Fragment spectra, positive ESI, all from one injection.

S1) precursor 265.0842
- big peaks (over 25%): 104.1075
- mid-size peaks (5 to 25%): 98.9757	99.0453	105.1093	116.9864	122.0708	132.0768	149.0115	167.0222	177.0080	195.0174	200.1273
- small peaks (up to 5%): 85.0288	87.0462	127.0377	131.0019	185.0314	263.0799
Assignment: Low-mass fragments fit 122.0708 C6H8N3+, 104.1075 C5H14NO+. Commonly read as 104.1075 (choline), though other structures fit. tR 0.2 min.

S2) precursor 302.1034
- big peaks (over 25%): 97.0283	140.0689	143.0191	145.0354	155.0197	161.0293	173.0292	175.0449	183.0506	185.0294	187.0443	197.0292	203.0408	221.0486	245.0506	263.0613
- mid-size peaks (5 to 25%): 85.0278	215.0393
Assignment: Low-mass fragments fit 97.0283 C5H5O2+, 85.0278 C4H5O2+. tR 0.3 min.

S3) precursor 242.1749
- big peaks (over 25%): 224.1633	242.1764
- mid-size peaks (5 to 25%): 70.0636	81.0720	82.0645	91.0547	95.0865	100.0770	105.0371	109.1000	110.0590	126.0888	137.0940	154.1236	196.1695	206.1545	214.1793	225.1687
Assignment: Ion formula probably C13H24NO3+. The call may need more than this one scan. tR 4.2 min.

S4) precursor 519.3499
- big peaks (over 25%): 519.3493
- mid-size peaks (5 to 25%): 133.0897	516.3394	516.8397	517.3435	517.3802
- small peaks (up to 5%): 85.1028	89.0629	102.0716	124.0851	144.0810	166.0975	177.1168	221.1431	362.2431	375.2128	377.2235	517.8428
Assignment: Low-mass fragments fit 166.0975 C8H12N3O+, 144.0810 C10H10N+. tR 7.3 min.

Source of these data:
Organism: Homo sapiens
MS platform: maXis
Preparation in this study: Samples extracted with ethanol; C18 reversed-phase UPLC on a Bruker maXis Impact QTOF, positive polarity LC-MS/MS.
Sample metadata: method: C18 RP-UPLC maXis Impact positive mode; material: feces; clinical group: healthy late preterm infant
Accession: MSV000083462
